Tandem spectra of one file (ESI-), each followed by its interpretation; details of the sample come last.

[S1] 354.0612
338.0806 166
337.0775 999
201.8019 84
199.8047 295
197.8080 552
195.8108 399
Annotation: Reads as inorganic or metal-containing ion.

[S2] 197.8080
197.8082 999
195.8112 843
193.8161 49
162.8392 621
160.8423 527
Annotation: Reads as inorganic or metal-containing ion.

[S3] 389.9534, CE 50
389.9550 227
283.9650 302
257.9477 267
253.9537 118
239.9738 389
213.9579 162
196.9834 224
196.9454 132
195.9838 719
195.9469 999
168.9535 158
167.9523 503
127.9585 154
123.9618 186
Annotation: Reads as inorganic or metal-containing ion.

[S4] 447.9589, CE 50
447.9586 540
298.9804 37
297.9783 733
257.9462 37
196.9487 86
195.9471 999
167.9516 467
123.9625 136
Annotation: Reads as inorganic or metal-containing ion.

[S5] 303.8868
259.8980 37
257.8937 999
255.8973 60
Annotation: Reads as inorganic or metal-containing ion. A better scan would help confirm this.

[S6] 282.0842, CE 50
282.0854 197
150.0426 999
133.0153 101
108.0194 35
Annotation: Likely Guanosine, Nc1nc2c(ncn2C2OC(CO)C(O)C2O)c(=O)[nH]1 or a close isomer (C10H13N5O5, [M-H]-).
Fragment ions: m/z 150.0426 C5H4N5O-; m/z 282.0854 precursor
Possible structures for C10H13N5O5 [M-H]- (probability): Guanosine, Nc1nc2c(ncn2C2OC(CO)C(O)C2O)c(=O)[nH]1 (32%); Nc1nc2c(ncn2C2(O)COC(CO)C2O)c(=O)[nH]1 (5%); none of these (63%)

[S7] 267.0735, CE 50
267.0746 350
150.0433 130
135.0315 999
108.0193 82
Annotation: Tentatively Inosine, O=c1nc[nH]c2c1ncn2C1OC(CO)C(O)C1O or a related isomer (C10H12N4O5, [M-H]-).
Fragment ions: m/z 135.0315 C5H3N4O-; m/z 150.0433 C7H6N2O2-•; m/z 267.0746 precursor
Possible structures for C10H12N4O5 [M-H]- (probability): Inosine, O=c1nc[nH]c2c1ncn2C1OC(CO)C(O)C1O (48%); Allopurinol riboside, OCC1OC(n2ncc3c(O)ncnc32)C(O)C1O (12%); O=c1ncn(C2OC(CO)C(O)C2O)c2nc[nH]c12 (3%); none of these (37%)

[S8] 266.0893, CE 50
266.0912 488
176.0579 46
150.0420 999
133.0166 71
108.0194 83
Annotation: [M-H]- of C10H13N5O4, probably 2'-Deoxyguanosine, N=c1nc(O)c2ncn(C3CC(O)C(CO)O3)c2[nH]1. Likely class: Purine nucleosides.
Fragment ions: m/z 108.0194 C4H2N3O-; m/z 150.0420 C5H4N5O- (piece *n1cnc2c(O)nc(=N)[nH]c21); m/z 176.0579 C7H6N5O- loss of C3H6O3; m/z 266.0912 precursor
Possible structures for C10H13N5O4 [M-H]- (probability): 2'-Deoxyguanosine, N=c1nc(O)c2ncn(C3CC(O)C(CO)O3)c2[nH]1 (81%); none of these (19%)

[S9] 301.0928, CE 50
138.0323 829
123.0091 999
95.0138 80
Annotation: Ion C13H17O8-, likely [M-H]- of C13H18O8; structure open.
Fragment ions: m/z 95.0138 C5H3O2-; m/z 138.0323 C7H6O3-•
Possible structures for C13H18O8 [M-H]- (probability): Tachioside, COc1cc(OC2OC(CO)C(O)C(O)C2O)ccc1O (37%); none of these (63%)

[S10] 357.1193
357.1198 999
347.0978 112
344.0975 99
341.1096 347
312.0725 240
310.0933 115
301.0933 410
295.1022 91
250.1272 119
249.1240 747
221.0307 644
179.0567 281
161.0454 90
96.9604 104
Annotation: Composition C16H21O9-; not identified further. A better scan would help confirm this.

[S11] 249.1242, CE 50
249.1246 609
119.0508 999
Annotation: Ion C13H17N2O3-, likely [M-H]- of C13H18N2O3; structure open.
Fragment ions: m/z 119.0508 C8H7O-; m/z 249.1246 precursor

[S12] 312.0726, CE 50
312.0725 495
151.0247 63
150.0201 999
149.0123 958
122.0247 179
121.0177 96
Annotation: Tentatively OCC1OC(Oc2ccc3nc(O)oc3c2)C(O)C(O)C1O or a related isomer (C13H15NO8, [M-H]-).
Fragment ions: m/z 122.0247 C6H4NO2-; m/z 150.0201 C7H4NO3-; m/z 312.0725 precursor
Possible structures for C13H15NO8 [M-H]- (probability): OCC1OC(Oc2ccc3nc(O)oc3c2)C(O)C(O)C1O (37%); OCC1OC(Oc2ccc3oc(O)nc3c2)C(O)C(O)C1O (15%); O=c1[nH]c2c(OC3OC(CO)C(O)C(O)C3O)cccc2o1 (8%); none of these (40%)

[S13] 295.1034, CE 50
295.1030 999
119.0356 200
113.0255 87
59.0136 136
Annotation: Ion C11H19O9-, likely [M-H]- of C11H20O9; structure open.
Fragment ions: m/z 59.0136 C2H3O2-; m/z 119.0356 C4H7O4-; m/z 295.1030 precursor
Possible structures for C11H20O9 [M-H]- (probability): CC(=O)OCC(CO)OC1OC(CO)C(O)C(O)C1O (37%); MGMG 2:0, CC(=O)OCC(O)COC1OC(CO)C(O)C(O)C1O (10%); COC1OCC(O)C(OC2OC(CO)C(O)C2O)C1O (8%); none of these (45%)

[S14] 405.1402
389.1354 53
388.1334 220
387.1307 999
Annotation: Composition C17H25O11-; not identified further.
Fragment ions: m/z 387.1307 C17H23O10- loss of H2O

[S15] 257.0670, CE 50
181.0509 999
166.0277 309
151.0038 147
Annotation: Best ion formula, uncertain: C11H13O7-.
Fragment ions: m/z 166.0277 C8H6O4-•; m/z 181.0509 C9H9O4- loss of C2H4O3

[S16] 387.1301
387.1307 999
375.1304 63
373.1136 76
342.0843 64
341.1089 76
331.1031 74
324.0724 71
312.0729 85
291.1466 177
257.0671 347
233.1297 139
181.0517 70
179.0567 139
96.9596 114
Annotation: Composition C17H23O10-; not identified further. A better scan would help confirm this.

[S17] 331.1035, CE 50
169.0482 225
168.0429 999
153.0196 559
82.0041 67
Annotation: Ion C14H19O9-, likely [M-H]- of C14H20O9; structure open.
Fragment ions: m/z 153.0196 C7H5O4-; m/z 168.0429 C8H8O4-•
Possible structures for C14H20O9 [M-H]- (probability): Koaburaside, COc1cc(OC2OC(CO)C(O)C(O)C2O)cc(OC)c1O (43%); COc1c(OC2OC(CO)C(O)C(O)C2O)ccc(CO)c1O (5%); none of these (52%)

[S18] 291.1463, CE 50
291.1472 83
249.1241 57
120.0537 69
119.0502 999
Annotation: Ion C14H19N4O3-, likely [M-H]- of C14H20N4O3; structure open.
Fragment ions: m/z 119.0502 C8H7O-; m/z 249.1241 C13H17N2O3- loss of CH2N2; m/z 291.1472 precursor
Possible structures for C14H20N4O3 [M-H]- (probability): N=C(N)NCC(O)CCNC(=O)C=Cc1ccc(O)cc1 (7%); COc1ccc(C=CC(=O)NCCN=C(N)N)cc1OC (4%); none of these (89%)

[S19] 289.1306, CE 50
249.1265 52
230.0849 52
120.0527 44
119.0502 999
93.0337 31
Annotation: Ion C14H17N4O3-, likely [M-H]- of C14H18N4O3; structure open.
Fragment ions: m/z 119.0502 C8H7O-

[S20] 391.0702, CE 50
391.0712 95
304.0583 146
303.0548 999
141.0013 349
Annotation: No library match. Candidate ion formulas, none certain: C15H19O10S- (score 0.66, explains 84%). Top candidate: [M-H]- of C15H20O10S. Under C15H19O10S-: peaks explained: 303.0548 C12H15O7S-, 141.0013 C6H5O2S-.

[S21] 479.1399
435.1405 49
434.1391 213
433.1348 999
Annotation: Composition C19H27O14-; not identified further. Likely class: Organooxygen compounds. A better scan would help confirm this.
Fragment ions: m/z 433.1348 C18H25O12- loss of CH2O2

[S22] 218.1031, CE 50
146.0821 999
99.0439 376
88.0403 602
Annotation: Tentatively pantothenic acid, CC(C)(CO)C(O)C(=O)NCCC(=O)O or a related isomer (C9H17NO5, [M-H]-).
Fragment ions: m/z 88.0403 C3H6NO2-; m/z 146.0821 C6H12NO3- loss of C3H4O2
Possible structures for C9H17NO5 [M-H]- (probability): pantothenic acid, CC(C)(CO)C(O)C(=O)NCCC(=O)O (48%); none of these (52%)

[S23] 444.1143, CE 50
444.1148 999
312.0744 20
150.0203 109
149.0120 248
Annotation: Best ion formula, uncertain: C18H22NO12-.
Fragment ions: m/z 150.0203 C7H4NO3-; m/z 444.1148 precursor

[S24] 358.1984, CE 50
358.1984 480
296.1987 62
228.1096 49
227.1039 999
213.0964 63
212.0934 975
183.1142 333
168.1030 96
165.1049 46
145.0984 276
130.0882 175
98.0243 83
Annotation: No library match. Candidate ion formulas, none certain: C16H28N3O6- (score 0.85, explains 81%). Top candidate: [M-H]- of C16H29N3O6. Under C16H28N3O6-: fragment formulas: 296.1987 C15H26N3O3-, 227.1039 C10H15N2O4-, 212.0934 C10H14NO4-, 183.1142 C9H15N2O2-, 168.1030 C9H14NO2-, 145.0984 C6H13N2O2-, 130.0882 C6H12NO2-, 98.0243 C4H4NO2-.

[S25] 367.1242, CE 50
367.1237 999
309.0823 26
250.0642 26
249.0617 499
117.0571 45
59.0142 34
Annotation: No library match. Candidate ion formulas, none certain: C14H23O11- (score 0.87, explains 74%). Under C14H23O11-: fragment formulas: 309.0823 C11H17O10-, 249.0617 C9H13O8-, 59.0142 C2H3O2-.

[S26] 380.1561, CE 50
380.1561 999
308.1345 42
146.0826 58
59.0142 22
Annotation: Ion C15H26NO10-, likely [M-H]- of C15H27NO10; structure open.
Fragment ions: m/z 59.0142 C2H3O2-; m/z 146.0826 C6H12NO3-; m/z 308.1345 C12H22NO8- loss of C3H4O2; m/z 380.1561 precursor
Possible structures for C15H27NO10 [M-H]- (probability): CC(C)(CO)C(O)C(=O)NCC(C(=O)O)C1OC(CO)C(O)C(O)C1O (30%); O=C(O)CCOCC(COCCC(=O)O)(COCCC(=O)O)NCCO (8%); CC(C)(CO)C(O)C(=O)NCCC(=O)OC1C(O)C(O)C(O)C(O)C1O (6%); CC(C)(CO)C(O)C(=O)NCCC(=O)OC1OC(CO)C(O)C(O)C1O (in silico) (3%); none of these (53%)

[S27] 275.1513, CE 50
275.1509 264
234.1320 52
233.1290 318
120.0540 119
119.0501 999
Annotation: Likely Coumaroyl agmatine, NC(N)=NCCCCNC(=O)C=Cc1ccc(O)cc1 or a close isomer (C14H20N4O2, [M-H]-). Likely class: Cinnamic acids and derivatives.
Fragment ions: m/z 119.0501 C8H7O-; m/z 233.1290 C13H17N2O2- loss of CH2N2; m/z 275.1509 precursor
Possible structures for C14H20N4O2 [M-H]- (probability): Coumaroyl agmatine, NC(N)=NCCCCNC(=O)C=Cc1ccc(O)cc1 (48%); none of these (52%)

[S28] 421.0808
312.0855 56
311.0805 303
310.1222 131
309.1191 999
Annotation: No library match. Candidate ion formulas, none certain: C16H21O11S- (score 0.23, explains 69%).

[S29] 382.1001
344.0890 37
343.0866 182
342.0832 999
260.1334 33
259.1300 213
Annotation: Composition C14H16N5O8-; not identified further. A better scan would help confirm this.
